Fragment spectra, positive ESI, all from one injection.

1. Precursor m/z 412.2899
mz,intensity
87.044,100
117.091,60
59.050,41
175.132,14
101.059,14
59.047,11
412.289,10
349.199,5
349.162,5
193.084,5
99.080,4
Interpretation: Likely formula C19H38O8 ([M+NH4]+, ion C19H42NO8+). Observed at 420 s.
Peak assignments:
59.050 C3H7O+
87.044 C4H7O2+
99.080 C6H11O+
101.059 C5H9O2+
117.091 C6H13O2+
175.132 C9H19O3+
412.289 precursor

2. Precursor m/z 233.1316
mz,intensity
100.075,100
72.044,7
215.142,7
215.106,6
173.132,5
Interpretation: Tentative composition C18H17+. May be an in-source fragment. Observed at 387 s.

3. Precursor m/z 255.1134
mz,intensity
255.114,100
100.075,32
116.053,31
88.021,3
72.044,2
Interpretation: [M+Na]+ of C10H20N2O2S; best candidate, uncertain: diethylcarbamothioyl N,N-diethylcarbamate, CCN(CC)C(=O)OC(=S)N(CC)CC. Observed at 385 s.
Peak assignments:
72.044 C3H6NO+
88.021 C3H6NS+
100.075 C5H10NO+
116.053 C5H10NS+
255.114 precursor

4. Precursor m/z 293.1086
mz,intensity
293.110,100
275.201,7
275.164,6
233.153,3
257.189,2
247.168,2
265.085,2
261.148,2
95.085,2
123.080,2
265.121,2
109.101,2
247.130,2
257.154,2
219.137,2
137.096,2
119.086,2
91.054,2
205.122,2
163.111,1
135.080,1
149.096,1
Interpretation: Low-mass fragments fit 137.096 C9H13O+, 135.080 C9H11O+, 95.085 C7H11+, 91.054 C7H7+. No formula scored well. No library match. Observed at 447 s.

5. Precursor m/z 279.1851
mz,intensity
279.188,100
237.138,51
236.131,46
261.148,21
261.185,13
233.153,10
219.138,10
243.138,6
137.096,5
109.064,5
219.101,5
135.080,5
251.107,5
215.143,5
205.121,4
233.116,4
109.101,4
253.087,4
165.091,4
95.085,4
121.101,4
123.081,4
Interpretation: Tentative composition C19H23N2+. Observed at 412 s.
Peak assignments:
95.085 C7H11+
109.101 C8H13+
121.101 C9H13+
236.131 C16H16N2+•
237.138 C16H17N2+
279.188 precursor

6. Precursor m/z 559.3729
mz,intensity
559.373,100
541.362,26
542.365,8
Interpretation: Tentative composition C32H51N2O6+. Observed at 410 s.
Structure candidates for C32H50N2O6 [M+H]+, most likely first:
0.12 CC1CC(C)CC(C)C(O)C(C#N)=CC=CCC(C2CCCC2C(=O)N2CCOCC2)OC(=O)CC(O)C(C)C1
0.04 CC1(C)CC(C(CC(=O)O)NC(=O)CON=C2C=C3CCC4C(CCC5(C)C4CCC5(C)O)C3(C)CC2)CCO1
0.84 something else
Peak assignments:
541.362 C32H49N2O5+
559.373 precursor

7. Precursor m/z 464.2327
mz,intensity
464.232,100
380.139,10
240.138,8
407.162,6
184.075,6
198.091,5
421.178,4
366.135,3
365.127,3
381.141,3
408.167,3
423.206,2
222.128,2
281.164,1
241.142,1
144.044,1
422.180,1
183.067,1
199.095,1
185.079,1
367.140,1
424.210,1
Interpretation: Formula candidates: C30H30N3O2+ (score 0.56, explains 76%). If right, neutral C30H29N3O2, [M+H]+. Under C30H30N3O2+: fragment formulas: 423.206 C28H27N2O2+, 380.139 C24H18N3O2+, 365.127 C24H17N2O2+, 281.164 C18H21N2O+, 240.138 C16H18NO+, 222.128 C16H16N+, 198.091 C13H12NO+, 184.075 C12H10NO+, 144.044 C9H6NO+. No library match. Observed at 439 s.

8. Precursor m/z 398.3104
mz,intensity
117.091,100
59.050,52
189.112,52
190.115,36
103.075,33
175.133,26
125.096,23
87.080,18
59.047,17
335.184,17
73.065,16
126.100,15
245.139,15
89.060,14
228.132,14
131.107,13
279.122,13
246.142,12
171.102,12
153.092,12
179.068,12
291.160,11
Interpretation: Likely formula C19H40O7 ([M+NH4]+, ion C19H44NO7+). Class: Organooxygen compounds. This scan alone may not settle the call. Observed at 415 s.
Peak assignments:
59.050 C3H7O+
73.065 C4H9O+
87.080 C5H11O+
89.060 C4H9O2+
103.075 C5H11O2+
117.091 C6H13O2+
125.096 C8H13O+
131.107 C7H15O2+
153.092 C9H13O2+
171.102 C9H15O3+
175.133 C9H19O3+
189.112 C9H17O4+

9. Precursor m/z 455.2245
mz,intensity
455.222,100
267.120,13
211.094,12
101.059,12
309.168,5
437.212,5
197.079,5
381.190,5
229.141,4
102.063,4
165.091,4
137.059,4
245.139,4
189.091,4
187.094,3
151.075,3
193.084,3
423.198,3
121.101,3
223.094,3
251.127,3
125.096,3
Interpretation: Tentative composition C21H36NaO9+. Observed at 409 s.
Peak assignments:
101.059 C5H9O2+
121.101 C9H13+
125.096 C8H13O+
137.059 C8H9O2+
151.075 C9H11O2+
165.091 C10H13O2+
187.094 C7H16NaO4+
189.091 C12H13O2+
197.079 C8H14NaO4+
211.094 C9H16NaO4+
223.094 C10H16NaO4+
229.141 C10H22NaO4+
245.139 C12H21O5+
251.127 C14H19O4+
267.120 C12H20NaO5+
309.168 C17H25O5+
381.190 C20H29O7+
423.198 C20H32NaO8+
455.222 precursor

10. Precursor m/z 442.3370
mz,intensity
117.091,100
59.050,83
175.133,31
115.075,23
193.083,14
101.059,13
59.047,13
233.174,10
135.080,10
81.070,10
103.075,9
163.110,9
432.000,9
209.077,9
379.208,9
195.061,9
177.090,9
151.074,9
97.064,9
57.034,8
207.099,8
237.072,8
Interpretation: Likely PPG (7), CC(O)COC(C)COC(C)COC(C)COC(C)COC(C)COC(C)CO or a close isomer (C21H44O8, [M+NH4]+). Observed at 397 s.
Structure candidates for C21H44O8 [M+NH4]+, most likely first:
0.43 PPG (7), CC(O)COC(C)COC(C)COC(C)COC(C)COC(C)COC(C)CO
0.57 something else
Peak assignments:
57.034 C3H5O+
59.050 C3H7O+
81.070 C6H9+
97.064 C6H9O+
101.059 C5H9O2+
103.075 C5H11O2+
115.075 C6H11O2+
117.091 C6H13O2+
135.080 C9H11O+
175.133 C9H19O3+
177.090 C11H13O2+
233.174 C12H25O4+

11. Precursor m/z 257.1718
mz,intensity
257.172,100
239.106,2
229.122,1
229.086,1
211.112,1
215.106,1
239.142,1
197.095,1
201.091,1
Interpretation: The ion is C12H26NaO4+. Another ion of the same compound would help confirm this. Observed at 409 s.

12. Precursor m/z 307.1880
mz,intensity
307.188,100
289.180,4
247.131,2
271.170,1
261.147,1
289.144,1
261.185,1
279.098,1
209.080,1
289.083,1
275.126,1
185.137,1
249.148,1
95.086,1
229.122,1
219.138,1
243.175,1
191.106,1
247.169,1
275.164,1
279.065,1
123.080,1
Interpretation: Tentative composition C16H28NaO4+. This scan alone may not settle the call. Observed at 410 s.

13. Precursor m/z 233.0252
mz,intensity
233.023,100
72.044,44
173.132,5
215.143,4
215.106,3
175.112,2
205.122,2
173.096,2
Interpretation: [M+H]+ of C9H10Cl2N2O; best candidate, uncertain: Diuron, CN(C)C(=O)Nc1ccc(Cl)c(Cl)c1. Class: Benzene and substituted derivatives. Observed at 416 s.
Structure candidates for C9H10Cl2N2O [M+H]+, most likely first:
0.65 Diuron, CN(C)C(=O)Nc1ccc(Cl)c(Cl)c1
0.35 something else
Peak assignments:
72.044 C3H6NO+
233.023 precursor

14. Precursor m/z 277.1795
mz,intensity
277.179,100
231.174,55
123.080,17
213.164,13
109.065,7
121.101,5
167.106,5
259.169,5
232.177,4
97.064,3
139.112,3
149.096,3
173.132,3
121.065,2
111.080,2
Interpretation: [M+H]+ of C17H24O3; best candidate, uncertain: 13-Keto-8(14)-Podocarpen-18-oic acid, CC1(C(=O)O)CCCC2(C)C3CCC(=O)C=C3CCC12. Observed at 416 s.
Structure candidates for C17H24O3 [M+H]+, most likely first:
0.60 13-Keto-8(14)-Podocarpen-18-oic acid, CC1(C(=O)O)CCCC2(C)C3CCC(=O)C=C3CCC12
0.04 CC1(C(=O)O)CCC2C(CCC3=CC(=O)CCC32C)C1
0.03 CC(C)=C1CC(C)(C(=O)O)C23CCCC12CC(=O)CC3
0.33 something else
Peak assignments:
97.064 C6H9O+
109.065 C7H9O+
111.080 C7H11O+
121.065 C8H9O+
121.101 C9H13+
123.080 C8H11O+
139.112 C9H15O+
149.096 C10H13O+
167.106 C10H15O2+
173.132 C13H17+
213.164 C16H21+
231.174 C16H23O+
259.169 C17H23O2+
277.179 precursor

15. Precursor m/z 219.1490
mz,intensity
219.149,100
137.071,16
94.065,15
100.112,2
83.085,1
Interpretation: Likely 1-cyclohexyl-3-phenylurea, O=C(Nc1ccccc1)NC1CCCCC1 (C13H18N2O, [M+H]+). Class: Benzene and substituted derivatives. Observed at 433 s.
Structure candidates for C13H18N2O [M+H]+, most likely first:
0.76 1-cyclohexyl-3-phenylurea, O=C(Nc1ccccc1)NC1CCCCC1
0.24 something else
Peak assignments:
83.085 C6H11+
94.065 C6H8N+
100.112 C6H14N+
137.071 C7H9N2O+
219.149 precursor

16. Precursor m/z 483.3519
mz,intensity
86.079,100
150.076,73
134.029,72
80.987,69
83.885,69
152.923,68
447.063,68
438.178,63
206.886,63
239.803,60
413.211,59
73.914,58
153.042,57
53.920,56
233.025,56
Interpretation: The ion is C24H51O9+. This scan alone may not settle the call. Observed at 429 s.

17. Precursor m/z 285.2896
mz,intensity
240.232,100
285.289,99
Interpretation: [M+H]+ of C17H36N2O; a weak lead is N-[3-(Dimethylamino)propyl]dodecanamide, CCCCCCCCCCCC(=O)NCCCN(C)C or something close to it. Observed at 449 s.
Structure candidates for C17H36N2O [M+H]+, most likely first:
0.51 N-[3-(Dimethylamino)propyl]dodecanamide, CCCCCCCCCCCC(=O)NCCCN(C)C
0.11 N-[2-(dimethylamino)ethyl]tridecanamide, CCCCCCCCCCCCC(=O)NCCN(C)C
0.38 something else
Peak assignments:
240.232 C15H30NO+
285.289 precursor

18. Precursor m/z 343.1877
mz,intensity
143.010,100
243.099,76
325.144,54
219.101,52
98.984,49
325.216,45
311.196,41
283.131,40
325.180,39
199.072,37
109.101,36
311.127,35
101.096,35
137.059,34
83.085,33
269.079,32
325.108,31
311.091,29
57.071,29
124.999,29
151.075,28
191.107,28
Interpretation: Likely formula C14H31O7P ([M+H]+, ion C14H32O7P+). Observed at 437 s.
Structure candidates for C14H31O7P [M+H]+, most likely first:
0.32 bis(2-butoxyethyl) 2-hydroxyethyl phosphate, CCCCOCCOP(=O)(OCCO)OCCOCCCC
0.68 something else
Peak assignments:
57.071 C4H9+
83.085 C6H11+
98.984 H4O4P+
101.096 C6H13O+
109.101 C8H13+
124.999 C2H6O4P+
137.059 C8H9O2+
143.010 C2H8O5P+
151.075 C9H11O2+
191.107 C12H15O2+
199.072 C6H16O5P+
243.099 C8H20O6P+
283.131 C11H24O6P+

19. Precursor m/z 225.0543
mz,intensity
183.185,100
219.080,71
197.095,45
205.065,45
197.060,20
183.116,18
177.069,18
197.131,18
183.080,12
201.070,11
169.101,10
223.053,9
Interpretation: Neutral losses: CO to 197.060. No formula scored well. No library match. Observed at 411 s.

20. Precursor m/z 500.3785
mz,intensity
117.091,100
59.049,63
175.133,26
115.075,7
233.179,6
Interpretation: Likely PPG (8), CC(O)COC(C)COC(C)COC(C)COC(C)COC(C)COC(C)COC(C)CO (C24H50O9, [M+NH4]+). Class: Organooxygen compounds. Observed at 428 s.
Structure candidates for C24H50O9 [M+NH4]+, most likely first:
0.72 PPG (8), CC(O)COC(C)COC(C)COC(C)COC(C)COC(C)COC(C)COC(C)CO
0.06 CC(O)COC(C)COC(C)COC(C)COCC(C)OCC(C)OCC(C)OCC(C)O
0.22 something else
Peak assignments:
59.049 C3H7O+
115.075 C6H11O2+
117.091 C6H13O2+
175.133 C9H19O3+

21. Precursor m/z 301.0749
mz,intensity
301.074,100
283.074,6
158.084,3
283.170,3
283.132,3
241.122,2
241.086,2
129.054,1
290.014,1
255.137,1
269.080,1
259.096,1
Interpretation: Reads as calcium adduct ion (CaC12H20NO3Cl+). Observed at 441 s.

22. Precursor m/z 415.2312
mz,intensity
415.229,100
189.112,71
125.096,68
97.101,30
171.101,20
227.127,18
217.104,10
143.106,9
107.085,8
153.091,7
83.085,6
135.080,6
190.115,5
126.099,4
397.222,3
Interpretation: Formula candidates: C21H35O8+ (score 0.76, explains 84%); C19H36NaO8+ (score 0.09, explains 86%). Under C21H35O8+: fragment formulas: 397.222 C21H33O7+, 227.127 C12H19O4+, 189.112 C9H17O4+, 171.101 C9H15O3+, 153.091 C9H13O2+, 143.106 C8H15O2+, 135.080 C9H11O+, 125.096 C8H13O+, 107.085 C8H11+, 97.101 C7H13+, 83.085 C6H11+. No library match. Observed at 407 s.

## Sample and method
Source given for the study: environmental samples
Mass spectrometer: LTQ Orbitrap Elite
Study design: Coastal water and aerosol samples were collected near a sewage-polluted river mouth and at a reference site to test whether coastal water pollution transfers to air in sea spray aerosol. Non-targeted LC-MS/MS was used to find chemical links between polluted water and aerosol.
Material: sea spray aerosol on filter
Project: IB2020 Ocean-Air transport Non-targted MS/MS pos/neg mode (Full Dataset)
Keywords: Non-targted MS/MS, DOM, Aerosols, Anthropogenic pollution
